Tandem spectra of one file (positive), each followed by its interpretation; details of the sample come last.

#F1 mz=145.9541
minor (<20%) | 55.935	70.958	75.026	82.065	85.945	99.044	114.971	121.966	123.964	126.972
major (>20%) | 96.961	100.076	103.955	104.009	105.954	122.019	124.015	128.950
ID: Reads as inorganic or metal-containing ion. Retention time: 7.0 min.

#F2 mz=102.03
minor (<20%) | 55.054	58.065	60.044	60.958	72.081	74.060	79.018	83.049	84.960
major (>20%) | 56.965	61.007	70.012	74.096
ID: Formula: undetermined. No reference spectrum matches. Retention time: 7.3 min.

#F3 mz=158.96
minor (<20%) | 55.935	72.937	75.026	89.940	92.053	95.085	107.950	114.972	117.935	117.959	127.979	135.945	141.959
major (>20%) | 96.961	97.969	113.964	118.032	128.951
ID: Reads as inorganic or metal-containing ion. Retention time: 6.8 min.

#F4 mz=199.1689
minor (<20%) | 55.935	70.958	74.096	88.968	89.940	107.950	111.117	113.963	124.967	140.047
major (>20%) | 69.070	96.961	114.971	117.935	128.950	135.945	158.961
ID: Small ions: 111.117 C8H15+, 69.070 C5H9+. Formula: undetermined. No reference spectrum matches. Retention time: 7.1 min.

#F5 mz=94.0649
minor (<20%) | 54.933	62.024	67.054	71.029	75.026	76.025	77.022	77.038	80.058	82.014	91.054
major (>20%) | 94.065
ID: Formula: undetermined. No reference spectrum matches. Retention time: 7.1 min.

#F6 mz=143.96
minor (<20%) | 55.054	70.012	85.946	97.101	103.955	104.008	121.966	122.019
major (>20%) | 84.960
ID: Formula: undetermined. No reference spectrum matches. Retention time: 6.9 min.

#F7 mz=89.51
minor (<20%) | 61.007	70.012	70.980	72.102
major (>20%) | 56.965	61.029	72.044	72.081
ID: Formula: undetermined. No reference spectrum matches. Retention time: 7.6 min.

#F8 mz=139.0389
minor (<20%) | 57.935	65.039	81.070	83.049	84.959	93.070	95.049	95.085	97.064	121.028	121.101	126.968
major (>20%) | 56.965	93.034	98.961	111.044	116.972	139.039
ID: Formula: undetermined. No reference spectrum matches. Retention time: 7.7 min.

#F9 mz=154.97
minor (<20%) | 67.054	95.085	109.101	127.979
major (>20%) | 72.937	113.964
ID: Reads as inorganic or metal-containing ion. Retention time: 7.0 min.

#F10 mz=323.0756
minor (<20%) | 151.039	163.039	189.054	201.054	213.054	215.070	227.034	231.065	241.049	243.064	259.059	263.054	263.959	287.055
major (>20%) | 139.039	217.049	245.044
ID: Formula: undetermined. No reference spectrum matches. Retention time: 7.2 min.

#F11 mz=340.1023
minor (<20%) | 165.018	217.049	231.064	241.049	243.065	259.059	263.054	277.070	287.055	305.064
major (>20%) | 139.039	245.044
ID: Formula: undetermined. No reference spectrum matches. Retention time: 7.9 min.

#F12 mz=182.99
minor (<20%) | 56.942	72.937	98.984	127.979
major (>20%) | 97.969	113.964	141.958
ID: Reads as inorganic or metal-containing ion. Retention time: 7.9 min.

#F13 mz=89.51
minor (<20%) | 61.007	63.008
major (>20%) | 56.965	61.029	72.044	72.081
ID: Formula: undetermined. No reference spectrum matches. Retention time: 6.7 min.

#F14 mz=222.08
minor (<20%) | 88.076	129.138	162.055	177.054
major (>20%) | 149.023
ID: Small ions: 88.076 C4H10NO+. Formula: undetermined. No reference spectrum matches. Retention time: 7.5 min.

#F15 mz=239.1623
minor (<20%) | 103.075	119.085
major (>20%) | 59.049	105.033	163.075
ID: Small ions: 59.049 C3H7O+. Formula: undetermined. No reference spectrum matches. Retention time: 7.0 min.

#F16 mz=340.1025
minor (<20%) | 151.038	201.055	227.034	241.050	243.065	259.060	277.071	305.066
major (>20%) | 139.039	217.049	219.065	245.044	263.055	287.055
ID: Formula: undetermined. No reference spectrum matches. Retention time: 7.3 min.

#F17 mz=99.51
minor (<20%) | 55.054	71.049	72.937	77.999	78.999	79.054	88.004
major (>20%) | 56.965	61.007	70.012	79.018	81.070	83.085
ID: Formula: undetermined. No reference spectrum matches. Retention time: 8.1 min.

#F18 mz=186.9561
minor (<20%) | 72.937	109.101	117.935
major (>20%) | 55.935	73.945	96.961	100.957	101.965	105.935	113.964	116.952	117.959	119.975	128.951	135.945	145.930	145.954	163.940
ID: Reads as inorganic or metal-containing ion. Retention time: 6.7 min.

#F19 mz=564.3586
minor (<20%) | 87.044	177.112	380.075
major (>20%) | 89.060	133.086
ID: Small ions: 89.060 C4H9O2+, 87.044 C4H7O2+. Formula: undetermined. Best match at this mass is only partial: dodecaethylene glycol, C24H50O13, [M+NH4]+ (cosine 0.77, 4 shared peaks). Retention time: 7.9 min.

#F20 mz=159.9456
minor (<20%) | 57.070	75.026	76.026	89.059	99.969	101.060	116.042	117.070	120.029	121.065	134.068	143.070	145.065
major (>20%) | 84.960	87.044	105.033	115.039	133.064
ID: Formula: undetermined. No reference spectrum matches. Retention time: 8.0 min.

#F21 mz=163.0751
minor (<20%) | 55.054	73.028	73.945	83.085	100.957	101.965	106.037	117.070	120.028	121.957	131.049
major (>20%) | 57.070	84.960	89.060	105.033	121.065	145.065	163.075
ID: Small ions: 83.085 C6H11+, 57.070 C4H9+, 55.054 C4H7+. Formula: undetermined. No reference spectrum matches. Retention time: 7.4 min.

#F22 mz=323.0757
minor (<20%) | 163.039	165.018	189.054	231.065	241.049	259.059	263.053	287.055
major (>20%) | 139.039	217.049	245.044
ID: Formula: undetermined. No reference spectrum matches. Retention time: 7.9 min.

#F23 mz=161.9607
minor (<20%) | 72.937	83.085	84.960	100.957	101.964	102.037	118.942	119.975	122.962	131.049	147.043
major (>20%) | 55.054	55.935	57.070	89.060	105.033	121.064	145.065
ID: Formula: undetermined. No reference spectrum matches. Retention time: 7.5 min.

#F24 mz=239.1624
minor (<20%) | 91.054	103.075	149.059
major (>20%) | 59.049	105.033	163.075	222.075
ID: Small ions: 59.049 C3H7O+. Formula: undetermined. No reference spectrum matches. Retention time: 7.5 min.

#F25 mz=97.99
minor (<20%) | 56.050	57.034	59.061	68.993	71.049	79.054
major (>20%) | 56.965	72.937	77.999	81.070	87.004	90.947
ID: Formula: undetermined. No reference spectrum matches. Retention time: 8.1 min.

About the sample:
Organisms in the study include: Bacteria, Fungi
Mass spectrometer: Q Exactive Plus
Run details: method: reverse phase LC-MS/MS, Q Exactive Plus; extract: ethanol swab extract; material: surface swab extract (ethanol) of wetted wood coupon
Data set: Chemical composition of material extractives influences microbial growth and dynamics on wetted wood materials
